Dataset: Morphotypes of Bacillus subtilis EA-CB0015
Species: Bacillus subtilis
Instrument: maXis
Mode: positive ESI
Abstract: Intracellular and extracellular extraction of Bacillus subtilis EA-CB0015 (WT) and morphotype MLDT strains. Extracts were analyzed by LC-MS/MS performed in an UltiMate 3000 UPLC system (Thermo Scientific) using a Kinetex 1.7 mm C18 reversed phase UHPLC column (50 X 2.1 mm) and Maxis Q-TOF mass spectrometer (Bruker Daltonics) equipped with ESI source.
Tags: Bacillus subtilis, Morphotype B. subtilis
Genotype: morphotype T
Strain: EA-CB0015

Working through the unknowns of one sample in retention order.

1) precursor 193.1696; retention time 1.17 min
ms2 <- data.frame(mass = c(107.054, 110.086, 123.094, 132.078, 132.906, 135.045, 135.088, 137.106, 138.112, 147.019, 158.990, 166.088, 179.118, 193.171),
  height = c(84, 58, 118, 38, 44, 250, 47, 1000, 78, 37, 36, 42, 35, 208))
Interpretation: Best ion formula, uncertain: C12H21N2+. This scan alone may not settle the call.

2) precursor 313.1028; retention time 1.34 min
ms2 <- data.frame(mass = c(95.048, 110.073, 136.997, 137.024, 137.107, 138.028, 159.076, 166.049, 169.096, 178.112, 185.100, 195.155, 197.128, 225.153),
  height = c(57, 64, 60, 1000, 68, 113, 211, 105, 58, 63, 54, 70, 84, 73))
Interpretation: Best ion formula, uncertain: C13H17N2O7+. This scan alone may not settle the call. Estimated probability 0.72.
Peak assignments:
  95.048 C6H7O+
  137.024 C7H5O3+ loss of C6H12N2O4
  137.107 C8H13N2+ loss of C5H4O7
  159.076 C6H11N2O3+ loss of C7H6O4
  166.049 C8H8NO3+ loss of C5H9NO4
  169.096 C8H13N2O2+ loss of C5H4O5
  197.128 C10H17N2O2+ loss of C3O5
Possible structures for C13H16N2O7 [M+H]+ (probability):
  CC(O)C(NC(=O)CNC(=O)c1cccc(O)c1O)C(=O)O 0.22
  none of these 0.78

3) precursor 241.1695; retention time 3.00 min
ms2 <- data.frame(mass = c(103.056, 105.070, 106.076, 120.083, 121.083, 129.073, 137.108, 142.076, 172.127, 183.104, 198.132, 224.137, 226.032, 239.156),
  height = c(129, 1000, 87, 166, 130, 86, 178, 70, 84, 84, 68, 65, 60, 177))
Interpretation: Ion C16H21N2+, likely [M+H]+ of C16H20N2; structure open. Estimated probability 0.84.
Peak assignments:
  103.056 C8H7+ loss of C8H14N2
  105.070 C8H9+ loss of C8H12N2
  137.108 C8H13N2+ loss of C8H8

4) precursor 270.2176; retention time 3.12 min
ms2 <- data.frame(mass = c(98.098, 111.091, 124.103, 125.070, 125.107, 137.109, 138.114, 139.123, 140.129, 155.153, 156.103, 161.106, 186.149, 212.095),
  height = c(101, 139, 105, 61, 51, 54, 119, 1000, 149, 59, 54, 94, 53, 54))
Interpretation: By mass alone: 155.153 C9H19N2+, 139.123 C8H15N2+, 137.109 C8H13N2+. Formula candidates: C14H28N3O2+, score 0.19.

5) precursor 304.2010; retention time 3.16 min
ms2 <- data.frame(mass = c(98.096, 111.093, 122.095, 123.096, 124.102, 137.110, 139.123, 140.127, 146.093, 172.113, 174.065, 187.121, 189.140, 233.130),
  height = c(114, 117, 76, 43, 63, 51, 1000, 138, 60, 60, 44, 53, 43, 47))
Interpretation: Ion C17H26N3O2+, likely [M+H]+ of C17H25N3O2; structure open. Estimated probability 0.82.
Peak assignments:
  98.096 C6H12N+
  111.093 C6H11N2+ loss of C11H15NO2
  122.095 C8H12N+ loss of C9H14N2O2
  139.123 C8H15N2+ loss of C9H11NO2
  146.093 C5H12N3O2+ loss of C12H14
  172.113 C12H14N+ loss of C5H12N2O2
  189.140 C12H17N2+ loss of C5H9NO2
  233.130 C13H17N2O2+ loss of C4H9N

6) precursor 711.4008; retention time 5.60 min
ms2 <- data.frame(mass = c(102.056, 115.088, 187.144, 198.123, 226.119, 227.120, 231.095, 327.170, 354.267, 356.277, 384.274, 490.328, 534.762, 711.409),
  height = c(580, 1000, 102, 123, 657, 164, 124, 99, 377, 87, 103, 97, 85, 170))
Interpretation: By mass alone: 115.088 C5H11N2O+, 102.056 C4H8NO2+.

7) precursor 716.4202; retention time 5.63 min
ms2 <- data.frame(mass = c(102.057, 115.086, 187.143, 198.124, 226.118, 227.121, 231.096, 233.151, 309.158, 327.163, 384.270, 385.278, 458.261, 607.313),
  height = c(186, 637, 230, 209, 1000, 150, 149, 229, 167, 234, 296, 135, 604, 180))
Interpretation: By mass alone: 115.086 C5H11N2O+.

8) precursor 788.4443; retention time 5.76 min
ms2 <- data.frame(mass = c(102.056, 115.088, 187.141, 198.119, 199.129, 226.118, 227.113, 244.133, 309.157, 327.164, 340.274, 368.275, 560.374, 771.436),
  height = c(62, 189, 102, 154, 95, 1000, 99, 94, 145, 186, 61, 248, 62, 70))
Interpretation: By mass alone: 115.088 C5H11N2O+, 102.056 C4H8NO2+.

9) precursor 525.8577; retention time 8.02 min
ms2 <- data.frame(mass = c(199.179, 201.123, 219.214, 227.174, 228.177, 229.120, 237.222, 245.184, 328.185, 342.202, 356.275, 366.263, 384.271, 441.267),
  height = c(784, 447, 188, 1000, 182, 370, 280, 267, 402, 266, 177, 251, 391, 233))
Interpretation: Not annotated.

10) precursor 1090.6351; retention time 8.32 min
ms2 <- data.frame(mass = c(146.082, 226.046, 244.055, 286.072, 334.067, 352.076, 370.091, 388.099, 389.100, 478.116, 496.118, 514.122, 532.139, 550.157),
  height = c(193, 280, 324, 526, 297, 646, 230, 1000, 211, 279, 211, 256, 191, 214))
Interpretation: By mass alone: 146.082 C6H12NO3+.
